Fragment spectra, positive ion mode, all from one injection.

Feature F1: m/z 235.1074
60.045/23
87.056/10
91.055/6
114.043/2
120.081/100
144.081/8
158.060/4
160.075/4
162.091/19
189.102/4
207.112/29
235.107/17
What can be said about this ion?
Tentatively CYCLO(-PHE-SER), O=C1NC(Cc2ccccc2)C(=O)NC1CO or a related isomer (C12H14N2O3, [M+H]+). Likely class: Carboxylic acids and derivatives. Retention time: 41 s.
Ranked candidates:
  0.62 CYCLO(-PHE-SER), O=C1NC(Cc2ccccc2)C(=O)NC1CO as [M+H]+
  0.06 Ser-phe, NC(CO)C(=O)NC(Cc1ccccc1)C(=O)O as [M+H-H2O]+
  0.32 none of these
Peak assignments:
  60.045: C2H6NO+
  87.056: C3H7N2O+
  91.055: C7H7+
  120.081: C8H10N+
  144.081: C10H10N+ loss of C2H5NO3
  160.075: C10H10NO+ loss of C2H5NO2
  162.091: C10H12NO+ loss of C2H3NO2
  189.102: C11H13N2O+ loss of CH2O2
  207.112: C11H15N2O2+ loss of CO
  235.107: precursor

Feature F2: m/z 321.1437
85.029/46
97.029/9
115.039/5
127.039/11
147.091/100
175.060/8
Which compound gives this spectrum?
C16H21N2O5+; most likely C16H20N2O5 as [M+H]+. No structure assigned. Likely class: Nucleoside and nucleotide analogues. Retention time: 42 s.
Ranked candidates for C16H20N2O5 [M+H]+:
  0.13 CC(=O)OC1C(O)C(CO)OC1n1cnc2cc(C)c(C)cc21 (in silico)
  0.87 none of these
Peak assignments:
  85.029: C4H5O2+
  97.029: C5H5O2+
  115.039: C5H7O3+
  127.039: C6H7O3+
  147.091: C9H11N2+
  175.060: C7H11O5+

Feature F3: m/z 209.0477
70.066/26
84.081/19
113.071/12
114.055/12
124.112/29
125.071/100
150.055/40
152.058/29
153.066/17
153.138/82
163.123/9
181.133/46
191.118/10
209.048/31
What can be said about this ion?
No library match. No confident formula. Low-mass fragments fit 70.066 C4H8N+. Commonly read as 70.066 (proline immonium), though other structures fit. Retention time: 44 s.

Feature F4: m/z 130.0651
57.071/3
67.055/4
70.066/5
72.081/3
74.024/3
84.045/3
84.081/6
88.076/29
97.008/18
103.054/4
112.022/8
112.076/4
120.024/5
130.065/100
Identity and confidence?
Ion formula C9H8N+; adduct and structure open. This scan alone may not settle the call. Retention time: 44 s.

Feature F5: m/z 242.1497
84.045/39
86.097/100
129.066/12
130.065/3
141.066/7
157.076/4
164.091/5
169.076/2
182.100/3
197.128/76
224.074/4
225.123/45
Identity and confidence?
Tentatively CC(C)CC1NC(=O)C(CCC(N)=O)NC1=O or a related isomer (C11H19N3O3, [M+H]+). Retention time: 45 s.
Ranked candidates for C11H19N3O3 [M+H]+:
  0.63 CC(C)CC1NC(=O)C(CCC(N)=O)NC1=O
  0.03 3-(5-butan-2-yl-3,6-dioxopiperazin-2-yl)propanamide, CCC(C)C1NC(=O)C(CCC(N)=O)NC1=O (in silico)
  0.34 none of these
Peak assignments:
  84.045: C4H6NO+
  86.097: C5H12N+
  129.066: C5H9N2O2+
  141.066: C6H9N2O2+
  157.076: C10H9N2+ loss of CH11NO3
  197.128: C10H17N2O2+ loss of CH3NO
  225.123: C11H17N2O3+ loss of NH3

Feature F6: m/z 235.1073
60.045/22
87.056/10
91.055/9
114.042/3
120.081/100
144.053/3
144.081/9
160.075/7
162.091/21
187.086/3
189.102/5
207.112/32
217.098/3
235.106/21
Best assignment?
Tentatively CYCLO(-PHE-SER), O=C1NC(Cc2ccccc2)C(=O)NC1CO or a related isomer (C12H14N2O3, [M+H]+). Likely class: Carboxylic acids and derivatives. Retention time: 47 s.
Ranked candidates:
  0.62 CYCLO(-PHE-SER), O=C1NC(Cc2ccccc2)C(=O)NC1CO as [M+H]+
  0.06 Ser-phe, NC(CO)C(=O)NC(Cc1ccccc1)C(=O)O as [M+H-H2O]+
  0.32 none of these
Peak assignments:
  60.045: C2H6NO+
  87.056: C3H7N2O+
  91.055: C7H7+
  120.081: C8H10N+
  144.081: C10H10N+ loss of C2H5NO3
  160.075: C10H10NO+ loss of C2H5NO2
  162.091: C10H12NO+ loss of C2H3NO2
  189.102: C11H13N2O+ loss of CH2O2
  207.112: C11H15N2O2+ loss of CO
  235.106: precursor

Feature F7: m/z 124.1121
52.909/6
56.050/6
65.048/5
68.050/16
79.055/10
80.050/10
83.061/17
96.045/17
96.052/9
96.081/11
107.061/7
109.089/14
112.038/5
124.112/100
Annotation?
Tentative composition C8H14N+. Retention time: 47 s.
Peak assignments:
  56.050: C3H6N+ loss of C5H8
  68.050: C4H6N+ loss of C4H8
  79.055: C6H7+ loss of C2H7N
  80.050: C5H6N+ loss of C3H8
  96.081: C6H10N+ loss of C2H4
  124.112: precursor

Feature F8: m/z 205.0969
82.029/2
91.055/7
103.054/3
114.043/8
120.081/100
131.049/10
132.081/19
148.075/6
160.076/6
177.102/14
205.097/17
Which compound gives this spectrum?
Tentatively O=C1CNC(=O)C(Cc2ccccc2)N1 or a related isomer (C11H12N2O2, [M+H]+). Likely class: Carboxylic acids and derivatives. Retention time: 48 s.
Ranked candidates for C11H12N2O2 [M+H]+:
  0.58 O=C1CNC(=O)C(Cc2ccccc2)N1
  0.42 none of these
Peak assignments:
  91.055: C7H7+
  120.081: C8H10N+ loss of C3H3NO2
  131.049: C9H7O+ loss of C2H6N2O
  132.081: C9H10N+ loss of C2H3NO2
  148.075: C9H10NO+ loss of C2H3NO
  160.076: C10H10NO+ loss of CH3NO
  177.102: C10H13N2O+ loss of CO
  205.097: precursor

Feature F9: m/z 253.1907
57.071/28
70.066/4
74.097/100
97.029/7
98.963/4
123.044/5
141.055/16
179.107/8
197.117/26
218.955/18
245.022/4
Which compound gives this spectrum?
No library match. Ranked ion formulas (unconfirmed): C14H25N2O2+, score 0.34. Low-mass fragments fit 97.029 C5H5O2+, 74.097 C4H12N+. Retention time: 49 s.

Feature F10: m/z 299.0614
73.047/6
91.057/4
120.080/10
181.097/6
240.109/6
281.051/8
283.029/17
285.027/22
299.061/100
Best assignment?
Likely metal adduct ion. Retention time: 52 s.

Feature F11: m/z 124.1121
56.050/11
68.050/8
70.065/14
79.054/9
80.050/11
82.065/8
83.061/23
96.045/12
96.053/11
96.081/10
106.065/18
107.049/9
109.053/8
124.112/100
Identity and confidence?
Tentative composition C8H14N+. Retention time: 54 s.

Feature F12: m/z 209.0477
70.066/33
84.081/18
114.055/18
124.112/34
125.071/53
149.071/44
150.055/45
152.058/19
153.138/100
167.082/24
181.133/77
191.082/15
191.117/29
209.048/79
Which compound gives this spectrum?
Likely inorganic or metal-containing ion. This scan alone may not settle the call. Retention time: 55 s.

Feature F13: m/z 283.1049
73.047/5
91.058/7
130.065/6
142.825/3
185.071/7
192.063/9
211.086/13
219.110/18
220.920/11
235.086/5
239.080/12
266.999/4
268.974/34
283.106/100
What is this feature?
Tentative composition C14H16N2NaO3+. Retention time: 57 s.

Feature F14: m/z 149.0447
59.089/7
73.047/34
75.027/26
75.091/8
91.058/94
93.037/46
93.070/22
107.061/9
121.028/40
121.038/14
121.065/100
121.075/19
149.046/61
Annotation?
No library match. No confident formula. Retention time: 57 s.

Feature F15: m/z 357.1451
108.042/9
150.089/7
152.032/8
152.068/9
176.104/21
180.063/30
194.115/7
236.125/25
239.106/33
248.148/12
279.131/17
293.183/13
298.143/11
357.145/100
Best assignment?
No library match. Ranked ion formulas (unconfirmed): C14H26N2NaO5S+, score 0.08. Retention time: 58 s.

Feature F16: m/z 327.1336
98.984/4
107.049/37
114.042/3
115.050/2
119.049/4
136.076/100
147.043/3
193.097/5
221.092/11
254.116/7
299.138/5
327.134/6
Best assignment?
[M+H]+ of C18H18N2O4; probably O=C1NC(Cc2ccc(O)cc2)C(=O)NC1Cc1ccc(O)cc1 or a near isomer. Likely class: Carboxylic acids and derivatives. Retention time: 58 s.
Ranked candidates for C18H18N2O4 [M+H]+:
  0.78 O=C1NC(Cc2ccc(O)cc2)C(=O)NC1Cc1ccc(O)cc1
  0.22 none of these
Peak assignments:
  107.049: C7H7O+
  136.076: C8H10NO+
  193.097: C10H13N2O2+
  221.092: C11H13N2O3+
  327.134: precursor

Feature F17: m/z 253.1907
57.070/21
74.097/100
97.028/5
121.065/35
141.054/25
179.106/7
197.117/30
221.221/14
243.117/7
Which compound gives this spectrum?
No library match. No confident formula. Low-mass fragments fit 121.065 C8H9O+. Retention time: 60 s.

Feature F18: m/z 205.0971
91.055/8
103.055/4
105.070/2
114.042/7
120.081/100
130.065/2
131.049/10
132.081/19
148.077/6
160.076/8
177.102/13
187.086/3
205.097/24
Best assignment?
Tentatively O=C1CNC(=O)C(Cc2ccccc2)N1 or a related isomer (C11H12N2O2, [M+H]+). Likely class: Carboxylic acids and derivatives. Retention time: 61 s.
Ranked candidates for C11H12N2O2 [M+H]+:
  0.58 O=C1CNC(=O)C(Cc2ccccc2)N1
  0.42 none of these
Peak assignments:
  91.055: C7H7+
  103.055: C8H7+
  120.081: C8H10N+ loss of C3H3NO2
  131.049: C9H7O+ loss of C2H6N2O
  132.081: C9H10N+ loss of C2H3NO2
  148.077: C9H10NO+ loss of C2H3NO
  160.076: C10H10NO+ loss of CH3NO
  177.102: C10H13N2O+ loss of CO
  205.097: precursor

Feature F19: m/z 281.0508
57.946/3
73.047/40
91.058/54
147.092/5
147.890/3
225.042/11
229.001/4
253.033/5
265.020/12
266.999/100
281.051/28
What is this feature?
Likely siloxane background ion. Retention time: 63 s.

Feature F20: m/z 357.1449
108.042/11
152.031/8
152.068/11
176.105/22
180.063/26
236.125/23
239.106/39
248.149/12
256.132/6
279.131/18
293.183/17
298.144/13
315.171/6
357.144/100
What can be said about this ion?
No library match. Ranked ion formulas (unconfirmed): C14H26N2NaO5S+, score 0.08. Retention time: 65 s.

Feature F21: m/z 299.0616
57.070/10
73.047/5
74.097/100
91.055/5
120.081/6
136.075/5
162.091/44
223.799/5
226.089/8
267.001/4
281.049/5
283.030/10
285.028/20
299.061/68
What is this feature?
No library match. Ranked ion formulas (unconfirmed): C13H16ClN2O2S+, score 0.45. Low-mass fragments fit 136.075 C8H10NO+, 74.097 C4H12N+. Retention time: 69 s.

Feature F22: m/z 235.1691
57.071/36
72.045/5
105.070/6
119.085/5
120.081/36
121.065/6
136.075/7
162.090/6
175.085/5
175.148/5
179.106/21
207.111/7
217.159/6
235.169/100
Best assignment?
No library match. No confident formula. Precursor loses H2O to 217.159, C4H8 to 179.106, C2H4O2 to 175.148. Low-mass fragments fit 121.065 C8H9O+, 119.085 C9H11+, 105.070 C8H9+. Retention time: 70 s.

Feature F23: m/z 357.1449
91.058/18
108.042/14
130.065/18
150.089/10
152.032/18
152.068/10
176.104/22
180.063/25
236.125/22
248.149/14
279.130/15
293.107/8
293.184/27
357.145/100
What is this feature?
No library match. Ranked ion formulas (unconfirmed): C14H26N2NaO5S+, score 0.08. Low-mass fragments fit 130.065 C9H8N+. Commonly read as 130.065 (indole methylene), though other structures fit. Retention time: 71 s.

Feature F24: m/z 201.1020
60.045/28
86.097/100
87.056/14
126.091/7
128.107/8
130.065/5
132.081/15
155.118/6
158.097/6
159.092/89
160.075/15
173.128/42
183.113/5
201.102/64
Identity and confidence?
Ion formula C12H13N2O+; adduct and structure open. Retention time: 74 s.
Peak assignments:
  60.045: C2H6NO+
  87.056: C3H7N2O+
  130.065: C9H8N+ loss of C3H5NO
  132.081: C9H10N+ loss of C3H3NO
  158.097: C11H12N+ loss of HNCO
  159.092: C10H11N2+ loss of C2H2O
  160.075: C10H10NO+ loss of C2H3N
  201.102: precursor

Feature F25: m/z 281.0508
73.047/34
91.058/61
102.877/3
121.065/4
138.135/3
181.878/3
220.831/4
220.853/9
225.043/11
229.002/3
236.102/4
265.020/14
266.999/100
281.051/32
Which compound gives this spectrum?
Likely siloxane background ion. Retention time: 75 s.

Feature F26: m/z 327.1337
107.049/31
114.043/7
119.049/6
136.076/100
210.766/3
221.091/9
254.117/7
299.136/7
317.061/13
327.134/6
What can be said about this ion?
[M+H]+ of C18H18N2O4; probably O=C1NC(Cc2ccc(O)cc2)C(=O)NC1Cc1ccc(O)cc1 or a near isomer. Likely class: Carboxylic acids and derivatives. Retention time: 76 s.
Ranked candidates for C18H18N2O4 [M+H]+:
  0.78 O=C1NC(Cc2ccc(O)cc2)C(=O)NC1Cc1ccc(O)cc1
  0.22 none of these
Peak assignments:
  107.049: C7H7O+
  119.049: C8H7O+
  136.076: C8H10NO+
  327.134: precursor

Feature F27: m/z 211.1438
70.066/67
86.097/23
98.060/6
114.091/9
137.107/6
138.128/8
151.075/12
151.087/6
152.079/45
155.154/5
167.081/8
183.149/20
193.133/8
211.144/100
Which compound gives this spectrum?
[M+H]+ of C11H18N2O2; probably Cyclo(proline-leucine), CC(C)CC1NC(=O)C2CCCN2C1=O or a near isomer. Retention time: 76 s.
Ranked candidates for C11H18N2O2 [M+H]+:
  0.78 Cyclo(proline-leucine), CC(C)CC1NC(=O)C2CCCN2C1=O
  0.22 none of these
Peak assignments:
  70.066: C4H8N+
  86.097: C5H12N+
  98.060: C5H8NO+
  114.091: C6H12NO+ loss of C5H7NO
  137.107: C8H13N2+ loss of C3H6O2
  138.128: C9H16N+ loss of C2H3NO2
  151.075: C9H11O2+ loss of C2H8N2
  151.087: C8H11N2O+ loss of C3H8O
  155.154: C9H19N2+ loss of C2O2
  167.081: C8H11N2O2+ loss of C3H8
  183.149: C10H19N2O+ loss of CO
  193.133: C11H17N2O+ loss of H2O
  211.144: precursor

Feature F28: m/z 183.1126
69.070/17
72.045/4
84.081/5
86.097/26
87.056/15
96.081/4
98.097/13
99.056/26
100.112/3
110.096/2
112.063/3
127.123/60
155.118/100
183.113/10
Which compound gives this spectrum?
Tentative composition C9H15N2O2+. Retention time: 78 s.
Peak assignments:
  69.070: C5H9+
  84.081: C5H10N+ loss of C4H5NO2
  86.097: C5H12N+ loss of C4H3NO2
  87.056: C3H7N2O+ loss of C6H8O
  98.097: C6H12N+ loss of C3H3NO2
  99.056: C4H7N2O+ loss of C5H8O
  127.123: C7H15N2+ loss of C2O2
  155.118: C8H15N2O+ loss of CO
  183.113: precursor

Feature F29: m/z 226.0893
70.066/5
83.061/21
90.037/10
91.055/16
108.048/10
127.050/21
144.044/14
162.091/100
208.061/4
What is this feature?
C11H16NO2S+; most likely C11H15NO2S as [M+H]+. No structure assigned. Likely class: Benzene and substituted derivatives. Retention time: 79 s.
Ranked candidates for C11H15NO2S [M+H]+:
  0.20 CS(=O)CCNC(=O)Cc1ccccc1 (in silico)
  0.80 none of these
Peak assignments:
  70.066: C4H8N+
  90.037: C3H8NS+
  91.055: C7H7+
  108.048: C3H10NOS+
  144.044: C9H6NO+ loss of C2H10OS
  162.091: C10H12NO+ loss of CH4OS

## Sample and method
Organism: Streptomyces sp.
MS platform: Q Exactive HF
Data set: Tuebingen Natural Product discover Class
Tags: Natural compounds, Streptomyces
